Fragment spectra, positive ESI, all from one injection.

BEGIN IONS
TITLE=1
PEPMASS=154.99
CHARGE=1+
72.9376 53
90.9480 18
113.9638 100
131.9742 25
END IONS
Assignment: Reads as inorganic or metal-containing ion. Confidence 0.80. Observed at 211 s.

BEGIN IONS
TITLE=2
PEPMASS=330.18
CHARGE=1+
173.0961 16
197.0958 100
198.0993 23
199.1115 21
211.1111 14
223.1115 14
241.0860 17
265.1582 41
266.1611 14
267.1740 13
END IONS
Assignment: Probably not a sample metabolite as such: calcium adduct ion, CaC12H31N2O4Na+. Confidence 0.52. Observed at 212 s.

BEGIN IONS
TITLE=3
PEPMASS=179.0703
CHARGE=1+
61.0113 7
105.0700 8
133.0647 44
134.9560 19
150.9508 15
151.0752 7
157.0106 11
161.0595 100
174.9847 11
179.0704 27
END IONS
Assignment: By mass alone: 105.0700 C8H9+. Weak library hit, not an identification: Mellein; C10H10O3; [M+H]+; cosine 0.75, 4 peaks. Observed at 213 s.

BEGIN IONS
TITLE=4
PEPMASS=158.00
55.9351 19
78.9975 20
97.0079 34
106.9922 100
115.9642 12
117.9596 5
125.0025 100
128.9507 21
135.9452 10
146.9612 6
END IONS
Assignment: Reads as inorganic or metal-containing ion. Confidence 0.80. Observed at 213 s.

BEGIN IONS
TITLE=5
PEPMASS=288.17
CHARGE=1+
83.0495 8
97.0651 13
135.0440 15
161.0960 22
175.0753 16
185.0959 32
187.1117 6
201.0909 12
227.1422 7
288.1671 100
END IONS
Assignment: By mass alone: 161.0960 C11H13O+, 97.0651 C6H9O+, 83.0495 C5H7O+. Observed at 215 s.

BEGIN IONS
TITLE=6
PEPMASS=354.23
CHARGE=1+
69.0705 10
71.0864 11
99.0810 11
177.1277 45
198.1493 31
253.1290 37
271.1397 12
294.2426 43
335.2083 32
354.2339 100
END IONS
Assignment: By mass alone: 99.0810 C6H11O+, 69.0705 C5H9+. Observed at 215 s.

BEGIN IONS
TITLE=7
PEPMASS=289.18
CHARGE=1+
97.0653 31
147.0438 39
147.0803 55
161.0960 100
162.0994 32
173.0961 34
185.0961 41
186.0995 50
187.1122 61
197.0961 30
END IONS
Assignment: By mass alone: 97.0653 C6H9O+. Observed at 215 s.

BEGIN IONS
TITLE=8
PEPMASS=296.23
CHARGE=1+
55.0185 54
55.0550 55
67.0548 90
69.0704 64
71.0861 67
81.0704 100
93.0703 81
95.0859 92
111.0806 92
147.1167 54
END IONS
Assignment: The ion is C18H31O3+. The selected precursor is its M+1 isotope peak. Confidence 0.92. Observed at 216 s.

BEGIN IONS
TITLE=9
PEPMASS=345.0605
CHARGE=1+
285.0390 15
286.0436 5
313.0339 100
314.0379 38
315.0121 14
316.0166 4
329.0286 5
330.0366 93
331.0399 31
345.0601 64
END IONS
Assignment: No confident match or formula. Observed at 216 s.

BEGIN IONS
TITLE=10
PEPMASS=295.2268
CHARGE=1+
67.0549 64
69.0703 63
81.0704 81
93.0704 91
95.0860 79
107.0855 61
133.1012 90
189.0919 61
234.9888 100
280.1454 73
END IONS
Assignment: By mass alone: 107.0855 C8H11+, 95.0860 C7H11+, 93.0704 C7H9+, 81.0704 C6H9+, 69.0703 C5H9+. Observed at 217 s.

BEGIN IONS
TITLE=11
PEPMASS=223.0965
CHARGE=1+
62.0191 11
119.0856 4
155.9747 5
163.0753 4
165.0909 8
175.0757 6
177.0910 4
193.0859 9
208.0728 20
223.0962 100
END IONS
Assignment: By mass alone: 119.0856 C9H11+. Observed at 217 s.

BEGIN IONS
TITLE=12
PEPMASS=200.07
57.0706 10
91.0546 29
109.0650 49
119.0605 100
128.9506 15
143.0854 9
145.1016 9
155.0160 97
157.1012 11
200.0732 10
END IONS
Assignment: By mass alone: 119.0605 C7H7N2+, 109.0650 C7H9O+, 91.0546 C7H7+. Often a marker: 91.0546 (benzyl or tropylium); isomers are possible. Observed at 218 s.

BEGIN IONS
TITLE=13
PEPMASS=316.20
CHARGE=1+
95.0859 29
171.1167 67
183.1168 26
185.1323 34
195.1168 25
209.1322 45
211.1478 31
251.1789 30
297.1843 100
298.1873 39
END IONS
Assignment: By mass alone: 171.1167 C13H15+, 95.0859 C7H11+. Observed at 219 s.

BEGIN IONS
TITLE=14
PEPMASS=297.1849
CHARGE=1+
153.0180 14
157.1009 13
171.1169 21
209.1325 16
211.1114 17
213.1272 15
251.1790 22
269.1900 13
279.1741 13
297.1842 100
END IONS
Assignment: By mass alone: 171.1169 C13H15+, 157.1009 C12H13+. Observed at 219 s.

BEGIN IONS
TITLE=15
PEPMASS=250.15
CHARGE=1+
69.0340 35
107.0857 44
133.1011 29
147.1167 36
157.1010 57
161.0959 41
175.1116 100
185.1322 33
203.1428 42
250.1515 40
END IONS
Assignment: Not annotated. Observed at 219 s.

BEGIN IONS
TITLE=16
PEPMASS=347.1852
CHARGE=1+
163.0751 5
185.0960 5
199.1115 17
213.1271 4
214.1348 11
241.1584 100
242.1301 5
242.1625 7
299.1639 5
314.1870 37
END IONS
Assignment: Not annotated. Observed at 219 s.

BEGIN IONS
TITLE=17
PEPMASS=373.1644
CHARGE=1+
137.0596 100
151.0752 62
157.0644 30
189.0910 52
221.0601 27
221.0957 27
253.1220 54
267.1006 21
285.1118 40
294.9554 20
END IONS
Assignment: Unknown. Observed at 220 s.

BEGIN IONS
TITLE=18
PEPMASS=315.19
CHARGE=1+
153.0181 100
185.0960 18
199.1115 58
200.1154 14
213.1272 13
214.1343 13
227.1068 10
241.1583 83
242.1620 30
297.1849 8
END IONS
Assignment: Probably not a sample metabolite as such: calcium adduct ion, CaC15H33NOS+. Confidence 0.53. Observed at 221 s.

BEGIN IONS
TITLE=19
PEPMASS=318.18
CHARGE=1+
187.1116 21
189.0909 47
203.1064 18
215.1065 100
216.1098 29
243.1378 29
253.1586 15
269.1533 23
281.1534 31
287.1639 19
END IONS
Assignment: Probably not a sample metabolite as such: calcium adduct ion, CaC11H31N2O4Na+. Confidence 0.52. Observed at 221 s.

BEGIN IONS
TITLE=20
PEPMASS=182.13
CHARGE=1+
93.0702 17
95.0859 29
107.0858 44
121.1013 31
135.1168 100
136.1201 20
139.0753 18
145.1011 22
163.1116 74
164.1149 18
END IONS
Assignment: By mass alone: 135.1168 C10H15+, 107.0858 C8H11+, 95.0859 C7H11+, 93.0702 C7H9+. Observed at 222 s.

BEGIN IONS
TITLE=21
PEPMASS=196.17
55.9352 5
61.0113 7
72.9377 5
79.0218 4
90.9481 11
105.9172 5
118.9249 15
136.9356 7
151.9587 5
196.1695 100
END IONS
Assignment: Unassigned. Observed at 222 s.

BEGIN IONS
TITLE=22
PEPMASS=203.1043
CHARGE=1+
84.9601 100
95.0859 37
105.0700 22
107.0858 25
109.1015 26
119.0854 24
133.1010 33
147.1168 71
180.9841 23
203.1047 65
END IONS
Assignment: By mass alone: 147.1168 C11H15+, 119.0854 C9H11+, 109.1015 C8H13+, 107.0858 C8H11+, 105.0700 C8H9+, 95.0859 C7H11+. Observed at 222 s.

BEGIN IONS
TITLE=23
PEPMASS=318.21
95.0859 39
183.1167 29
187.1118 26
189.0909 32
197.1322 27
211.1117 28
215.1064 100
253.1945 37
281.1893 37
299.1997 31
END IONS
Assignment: By mass alone: 95.0859 C7H11+. Observed at 223 s.

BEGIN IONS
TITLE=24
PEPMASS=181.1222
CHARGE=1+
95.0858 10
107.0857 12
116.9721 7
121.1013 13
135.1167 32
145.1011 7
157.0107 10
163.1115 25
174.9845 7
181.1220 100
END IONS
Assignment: By mass alone: 135.1167 C10H15+, 107.0857 C8H11+, 95.0858 C7H11+. Observed at 224 s.

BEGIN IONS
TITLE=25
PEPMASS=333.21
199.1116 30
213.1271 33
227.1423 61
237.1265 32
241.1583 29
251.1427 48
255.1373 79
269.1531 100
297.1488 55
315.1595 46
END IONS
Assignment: Unassigned. Observed at 226 s.

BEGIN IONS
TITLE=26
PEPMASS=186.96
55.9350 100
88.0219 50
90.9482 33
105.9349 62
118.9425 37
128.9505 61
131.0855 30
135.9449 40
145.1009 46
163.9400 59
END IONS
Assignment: Reads as inorganic or metal-containing ion. Confidence 0.80. Observed at 226 s.

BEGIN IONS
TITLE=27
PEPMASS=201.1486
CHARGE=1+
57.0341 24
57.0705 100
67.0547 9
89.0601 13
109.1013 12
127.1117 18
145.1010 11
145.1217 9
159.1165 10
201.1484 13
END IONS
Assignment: By mass alone: 127.1117 C8H15O+, 109.1013 C8H13+, 89.0601 C4H9O2+, 67.0547 C5H7+. Observed at 227 s.

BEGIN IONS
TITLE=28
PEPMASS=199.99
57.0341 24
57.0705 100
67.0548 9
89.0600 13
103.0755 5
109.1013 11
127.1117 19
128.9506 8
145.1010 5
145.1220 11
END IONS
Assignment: Probably not a sample metabolite as such: iron adduct ion, FeC4H13O3Cl+. This scan alone may not settle the call. Confidence 0.89. Observed at 227 s.

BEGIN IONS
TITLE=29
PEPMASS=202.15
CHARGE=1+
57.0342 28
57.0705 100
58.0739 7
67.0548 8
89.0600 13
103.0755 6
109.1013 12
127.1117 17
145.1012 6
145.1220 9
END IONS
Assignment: Unknown. Observed at 228 s.

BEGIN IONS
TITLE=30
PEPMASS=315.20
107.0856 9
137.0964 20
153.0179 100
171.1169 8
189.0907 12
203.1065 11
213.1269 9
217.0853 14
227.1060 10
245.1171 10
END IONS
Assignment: By mass alone: 137.0964 C9H13O+, 107.0856 C8H11+. Observed at 228 s.

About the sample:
Source: Euphorbiaceae
Acquired on: Q-Exactive Plus
Preparation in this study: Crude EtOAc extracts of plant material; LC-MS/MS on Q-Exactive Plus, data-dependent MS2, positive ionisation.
Material: plant crude extract
Extract: ethyl acetate
Method: Q-Exactive Plus, ddMS2, positive mode
Setting: New Caledonia
Title: New Caledonian Euphorbiaceae part2
